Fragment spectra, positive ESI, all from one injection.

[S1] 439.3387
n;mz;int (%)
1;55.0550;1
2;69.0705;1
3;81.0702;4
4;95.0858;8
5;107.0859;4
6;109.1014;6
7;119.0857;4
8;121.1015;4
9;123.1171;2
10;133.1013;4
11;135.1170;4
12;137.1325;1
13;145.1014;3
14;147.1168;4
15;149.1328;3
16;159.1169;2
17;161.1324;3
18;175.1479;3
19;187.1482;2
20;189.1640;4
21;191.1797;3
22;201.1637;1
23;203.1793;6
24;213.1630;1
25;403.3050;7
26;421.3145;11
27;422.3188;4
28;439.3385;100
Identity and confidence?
By mass alone: 161.1324 C12H17+, 159.1169 C12H15+, 149.1328 C11H17+, 147.1168 C11H15+, 145.1014 C11H13+, 137.1325 C10H17+, 123.1171 C9H15+, 119.0857 C9H11+, 109.1014 C8H13+, 107.0859 C8H11+, 95.0858 C7H11+, 81.0702 C6H9+, 69.0705 C5H9+. Formula: undetermined. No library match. Observed at 325 s.

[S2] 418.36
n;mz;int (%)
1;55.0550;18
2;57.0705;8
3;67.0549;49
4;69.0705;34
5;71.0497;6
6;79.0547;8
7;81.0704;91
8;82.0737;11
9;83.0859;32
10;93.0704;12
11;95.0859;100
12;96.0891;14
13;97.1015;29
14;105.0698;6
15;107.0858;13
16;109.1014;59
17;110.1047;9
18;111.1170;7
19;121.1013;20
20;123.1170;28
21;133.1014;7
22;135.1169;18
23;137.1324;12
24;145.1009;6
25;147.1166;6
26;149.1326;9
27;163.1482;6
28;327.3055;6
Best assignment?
Ion formula probably C24H49O5+. What was isolated is the M+1 isotope of that ion. Observed at 326 s.

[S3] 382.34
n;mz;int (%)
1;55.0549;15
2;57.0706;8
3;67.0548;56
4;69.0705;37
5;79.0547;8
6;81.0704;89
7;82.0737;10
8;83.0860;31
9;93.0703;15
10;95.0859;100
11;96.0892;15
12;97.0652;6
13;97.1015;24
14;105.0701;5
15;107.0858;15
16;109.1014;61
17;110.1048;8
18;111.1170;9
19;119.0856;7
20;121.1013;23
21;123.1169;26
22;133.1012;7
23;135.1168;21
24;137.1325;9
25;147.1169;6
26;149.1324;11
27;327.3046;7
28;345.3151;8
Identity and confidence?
Ion formula probably C24H45O3+. What was isolated is the M+1 isotope of that ion. Observed at 326 s.

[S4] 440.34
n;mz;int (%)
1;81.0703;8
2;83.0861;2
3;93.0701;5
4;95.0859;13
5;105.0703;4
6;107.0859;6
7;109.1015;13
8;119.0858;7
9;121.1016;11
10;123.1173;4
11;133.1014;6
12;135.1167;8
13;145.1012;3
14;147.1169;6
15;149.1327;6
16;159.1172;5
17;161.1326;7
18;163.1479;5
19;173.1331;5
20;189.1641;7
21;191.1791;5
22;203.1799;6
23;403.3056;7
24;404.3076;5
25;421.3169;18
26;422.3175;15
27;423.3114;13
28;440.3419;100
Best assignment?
By mass alone: 173.1331 C13H17+, 163.1479 C12H19+, 161.1326 C12H17+, 159.1172 C12H15+, 149.1327 C11H17+, 147.1169 C11H15+, 145.1012 C11H13+, 123.1173 C9H15+, 119.0858 C9H11+, 109.1015 C8H13+, 107.0859 C8H11+, 105.0703 C8H9+, 95.0859 C7H11+, 93.0701 C7H9+, 83.0861 C6H11+, 81.0703 C6H9+. Formula: undetermined. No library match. Observed at 326 s.

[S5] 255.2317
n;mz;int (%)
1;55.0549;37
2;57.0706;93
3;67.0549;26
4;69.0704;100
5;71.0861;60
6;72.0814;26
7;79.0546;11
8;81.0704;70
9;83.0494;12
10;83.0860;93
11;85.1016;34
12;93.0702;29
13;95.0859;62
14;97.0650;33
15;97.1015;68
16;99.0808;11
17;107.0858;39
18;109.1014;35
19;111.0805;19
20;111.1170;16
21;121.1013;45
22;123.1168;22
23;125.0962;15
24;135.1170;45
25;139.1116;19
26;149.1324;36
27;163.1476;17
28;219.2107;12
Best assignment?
By mass alone: 139.1116 C9H15O+, 125.0962 C8H13O+, 123.1168 C9H15+, 111.1170 C8H15+, 111.0805 C7H11O+, 109.1014 C8H13+, 99.0808 C6H11O+, 97.1015 C7H13+, 97.0650 C6H9O+, 95.0859 C7H11+, 85.1016 C6H13+, 83.0860 C6H11+, 83.0494 C5H7O+, 81.0704 C6H9+, 71.0861 C5H11+, 69.0704 C5H9+. Formula: undetermined. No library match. Observed at 328 s.

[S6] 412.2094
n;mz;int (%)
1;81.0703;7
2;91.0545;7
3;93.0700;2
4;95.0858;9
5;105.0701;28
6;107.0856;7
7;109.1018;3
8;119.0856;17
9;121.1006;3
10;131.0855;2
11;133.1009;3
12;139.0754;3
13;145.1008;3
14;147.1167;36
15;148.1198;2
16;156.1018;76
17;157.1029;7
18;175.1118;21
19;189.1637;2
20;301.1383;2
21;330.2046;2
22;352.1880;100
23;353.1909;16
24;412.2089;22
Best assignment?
By mass alone: 156.1018 C8H14NO2+, 147.1167 C11H15+, 119.0856 C9H11+, 107.0856 C8H11+, 105.0701 C8H9+, 95.0858 C7H11+, 91.0545 C7H7+, 81.0703 C6H9+. Formula: undetermined. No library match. Observed at 329 s.

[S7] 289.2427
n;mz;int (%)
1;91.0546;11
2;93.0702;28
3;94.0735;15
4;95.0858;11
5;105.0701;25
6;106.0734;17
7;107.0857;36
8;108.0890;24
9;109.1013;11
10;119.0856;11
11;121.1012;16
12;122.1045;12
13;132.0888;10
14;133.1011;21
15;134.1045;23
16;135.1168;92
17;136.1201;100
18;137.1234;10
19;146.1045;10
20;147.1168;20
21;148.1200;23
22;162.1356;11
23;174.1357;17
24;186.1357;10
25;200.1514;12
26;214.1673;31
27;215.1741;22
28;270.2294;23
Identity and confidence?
Formula: undetermined. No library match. Observed at 332 s.

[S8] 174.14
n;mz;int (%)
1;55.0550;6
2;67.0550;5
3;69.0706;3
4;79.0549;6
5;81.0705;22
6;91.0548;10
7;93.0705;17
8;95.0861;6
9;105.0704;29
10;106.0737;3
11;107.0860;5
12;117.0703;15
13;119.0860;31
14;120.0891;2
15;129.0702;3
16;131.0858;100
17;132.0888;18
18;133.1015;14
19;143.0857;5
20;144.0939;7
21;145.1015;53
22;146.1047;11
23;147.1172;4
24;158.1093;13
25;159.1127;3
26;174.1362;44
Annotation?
By mass alone: 145.1015 C11H13+, 131.0858 C10H11+, 119.0860 C9H11+, 117.0703 C9H9+, 107.0860 C8H11+, 105.0704 C8H9+, 95.0861 C7H11+. Formula: undetermined. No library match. Observed at 333 s.

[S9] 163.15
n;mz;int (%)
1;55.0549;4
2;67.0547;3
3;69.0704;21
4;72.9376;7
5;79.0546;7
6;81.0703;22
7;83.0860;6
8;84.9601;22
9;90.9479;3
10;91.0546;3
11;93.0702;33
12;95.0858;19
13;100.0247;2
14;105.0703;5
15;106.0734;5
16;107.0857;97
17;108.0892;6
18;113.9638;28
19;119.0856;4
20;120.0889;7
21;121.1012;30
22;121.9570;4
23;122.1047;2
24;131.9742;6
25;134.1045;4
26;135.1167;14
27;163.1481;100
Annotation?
By mass alone: 107.0857 C8H11+, 105.0703 C8H9+, 95.0858 C7H11+, 93.0702 C7H9+, 83.0860 C6H11+, 81.0703 C6H9+, 79.0546 C6H7+, 69.0704 C5H9+. Formula: undetermined. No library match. Observed at 334 s.

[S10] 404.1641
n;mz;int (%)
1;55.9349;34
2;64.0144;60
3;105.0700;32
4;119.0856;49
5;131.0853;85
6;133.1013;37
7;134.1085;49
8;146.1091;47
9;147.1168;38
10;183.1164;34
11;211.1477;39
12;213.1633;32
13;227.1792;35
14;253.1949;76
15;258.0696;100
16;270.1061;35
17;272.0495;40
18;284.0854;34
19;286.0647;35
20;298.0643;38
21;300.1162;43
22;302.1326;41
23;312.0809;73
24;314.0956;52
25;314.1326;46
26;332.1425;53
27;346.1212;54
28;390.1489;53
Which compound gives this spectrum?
By mass alone: 147.1168 C11H15+, 131.0853 C10H11+, 119.0856 C9H11+, 105.0700 C8H9+. Formula: undetermined. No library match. Observed at 334 s.

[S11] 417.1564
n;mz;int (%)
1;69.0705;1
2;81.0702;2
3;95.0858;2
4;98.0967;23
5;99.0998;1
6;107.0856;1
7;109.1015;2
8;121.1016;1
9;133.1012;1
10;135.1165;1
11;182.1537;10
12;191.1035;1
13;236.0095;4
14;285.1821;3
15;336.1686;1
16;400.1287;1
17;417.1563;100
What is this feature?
By mass alone: 109.1015 C8H13+, 98.0967 C6H12N+, 95.0858 C7H11+, 81.0702 C6H9+. Formula: undetermined. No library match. Observed at 334 s.

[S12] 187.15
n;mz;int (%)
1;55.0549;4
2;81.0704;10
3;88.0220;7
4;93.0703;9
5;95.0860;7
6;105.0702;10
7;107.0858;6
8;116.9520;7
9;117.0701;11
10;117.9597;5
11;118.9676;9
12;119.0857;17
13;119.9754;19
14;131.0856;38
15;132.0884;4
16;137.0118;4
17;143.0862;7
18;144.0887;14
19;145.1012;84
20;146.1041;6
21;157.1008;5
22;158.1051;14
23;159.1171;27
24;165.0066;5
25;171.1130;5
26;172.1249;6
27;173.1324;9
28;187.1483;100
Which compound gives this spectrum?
By mass alone: 173.1324 C13H17+, 159.1171 C12H15+, 145.1012 C11H13+, 143.0862 C11H11+, 131.0856 C10H11+, 119.0857 C9H11+, 117.0701 C9H9+, 107.0858 C8H11+, 105.0702 C8H9+, 95.0860 C7H11+, 93.0703 C7H9+, 81.0704 C6H9+. Formula: undetermined. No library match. Observed at 334 s.

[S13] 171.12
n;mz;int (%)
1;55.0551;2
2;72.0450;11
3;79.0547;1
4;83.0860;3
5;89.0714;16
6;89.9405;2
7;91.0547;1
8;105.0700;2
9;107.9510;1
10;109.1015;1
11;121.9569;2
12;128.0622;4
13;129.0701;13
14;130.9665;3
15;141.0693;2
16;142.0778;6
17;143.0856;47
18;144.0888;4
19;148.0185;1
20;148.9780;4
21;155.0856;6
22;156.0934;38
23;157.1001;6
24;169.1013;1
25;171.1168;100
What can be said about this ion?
By mass alone: 83.0860 C6H11+. Formula: undetermined. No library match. Observed at 335 s.

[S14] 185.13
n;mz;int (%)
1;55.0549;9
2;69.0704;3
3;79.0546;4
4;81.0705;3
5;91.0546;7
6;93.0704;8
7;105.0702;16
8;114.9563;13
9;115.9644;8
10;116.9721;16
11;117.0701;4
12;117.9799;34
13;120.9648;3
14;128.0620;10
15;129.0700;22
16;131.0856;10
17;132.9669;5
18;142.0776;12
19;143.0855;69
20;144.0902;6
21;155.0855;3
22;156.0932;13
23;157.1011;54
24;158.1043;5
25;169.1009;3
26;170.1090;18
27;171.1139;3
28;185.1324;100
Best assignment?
By mass alone: 105.0702 C8H9+, 93.0704 C7H9+, 91.0546 C7H7+, 79.0546 C6H7+. Formula: undetermined. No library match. Observed at 336 s.

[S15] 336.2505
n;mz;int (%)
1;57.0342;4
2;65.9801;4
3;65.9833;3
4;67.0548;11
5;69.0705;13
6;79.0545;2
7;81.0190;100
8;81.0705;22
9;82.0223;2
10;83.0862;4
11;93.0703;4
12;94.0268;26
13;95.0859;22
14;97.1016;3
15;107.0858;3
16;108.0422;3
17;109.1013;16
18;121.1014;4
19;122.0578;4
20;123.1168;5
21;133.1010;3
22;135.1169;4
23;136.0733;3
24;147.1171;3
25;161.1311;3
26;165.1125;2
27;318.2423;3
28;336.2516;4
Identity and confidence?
By mass alone: 109.1013 C8H13+, 95.0859 C7H11+, 81.0705 C6H9+, 69.0705 C5H9+, 67.0548 C5H7+. Formula: undetermined. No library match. Observed at 340 s.

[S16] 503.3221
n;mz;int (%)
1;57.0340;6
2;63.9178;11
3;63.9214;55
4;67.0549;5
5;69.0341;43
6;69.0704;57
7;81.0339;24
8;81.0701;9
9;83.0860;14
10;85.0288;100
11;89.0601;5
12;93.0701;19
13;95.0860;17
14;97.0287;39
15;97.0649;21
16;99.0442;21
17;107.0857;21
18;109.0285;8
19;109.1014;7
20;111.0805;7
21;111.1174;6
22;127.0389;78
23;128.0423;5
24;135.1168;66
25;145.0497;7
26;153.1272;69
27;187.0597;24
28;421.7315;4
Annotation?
By mass alone: 153.1272 C10H17O+, 145.0497 C6H9O4+, 127.0389 C6H7O3+, 111.1174 C8H15+, 111.0805 C7H11O+, 109.1014 C8H13+, 109.0285 C6H5O2+, 107.0857 C8H11+, 99.0442 C5H7O2+, 97.0649 C6H9O+, 97.0287 C5H5O2+, 95.0860 C7H11+, 93.0701 C7H9+, 85.0288 C4H5O2+, 83.0860 C6H11+, 81.0701 C6H9+, 81.0339 C5H5O+, 69.0704 C5H9+, 57.0340 C3H5O+. Formula: undetermined. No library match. Observed at 340 s.

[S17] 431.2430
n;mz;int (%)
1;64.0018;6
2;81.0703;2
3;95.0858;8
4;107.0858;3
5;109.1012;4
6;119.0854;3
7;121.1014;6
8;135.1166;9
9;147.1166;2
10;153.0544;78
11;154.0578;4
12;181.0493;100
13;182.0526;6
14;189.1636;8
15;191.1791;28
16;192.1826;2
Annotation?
By mass alone: 153.0544 C8H9O3+, 95.0858 C7H11+. Formula: undetermined. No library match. Observed at 344 s.

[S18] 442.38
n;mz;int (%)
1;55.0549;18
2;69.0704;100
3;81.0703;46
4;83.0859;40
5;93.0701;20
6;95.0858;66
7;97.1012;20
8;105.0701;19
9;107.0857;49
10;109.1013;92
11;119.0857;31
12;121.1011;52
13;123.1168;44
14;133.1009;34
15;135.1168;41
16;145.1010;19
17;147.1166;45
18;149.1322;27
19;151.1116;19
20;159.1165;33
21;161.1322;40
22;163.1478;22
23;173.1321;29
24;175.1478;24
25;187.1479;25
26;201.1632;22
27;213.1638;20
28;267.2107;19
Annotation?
By mass alone: 173.1321 C13H17+, 163.1478 C12H19+, 161.1322 C12H17+, 159.1165 C12H15+, 151.1116 C10H15O+, 149.1322 C11H17+, 147.1166 C11H15+, 145.1010 C11H13+, 123.1168 C9H15+, 119.0857 C9H11+, 109.1013 C8H13+, 107.0857 C8H11+, 105.0701 C8H9+, 97.1012 C7H13+, 95.0858 C7H11+, 93.0701 C7H9+, 83.0859 C6H11+, 81.0703 C6H9+, 69.0704 C5H9+. Formula: undetermined. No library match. Observed at 344 s.

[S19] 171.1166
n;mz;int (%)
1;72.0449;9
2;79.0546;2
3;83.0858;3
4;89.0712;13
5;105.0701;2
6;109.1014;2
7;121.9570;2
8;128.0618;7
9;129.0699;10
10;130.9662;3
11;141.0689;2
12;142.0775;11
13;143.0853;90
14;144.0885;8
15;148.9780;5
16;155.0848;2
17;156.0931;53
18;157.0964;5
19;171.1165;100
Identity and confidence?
By mass alone: 143.0853 C11H11+, 129.0699 C10H9+. Formula: undetermined. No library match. Observed at 345 s.

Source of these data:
Sample origin: Euphorbiaceae
MS platform: Q-Exactive Plus
Study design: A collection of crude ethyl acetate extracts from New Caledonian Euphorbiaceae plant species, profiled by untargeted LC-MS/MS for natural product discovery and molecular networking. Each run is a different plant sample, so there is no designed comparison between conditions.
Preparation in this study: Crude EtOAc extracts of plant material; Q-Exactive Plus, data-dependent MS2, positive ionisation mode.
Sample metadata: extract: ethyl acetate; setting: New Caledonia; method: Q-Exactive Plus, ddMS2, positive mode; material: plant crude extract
Study: New Caledonian Euphorbiaceae part1
Repository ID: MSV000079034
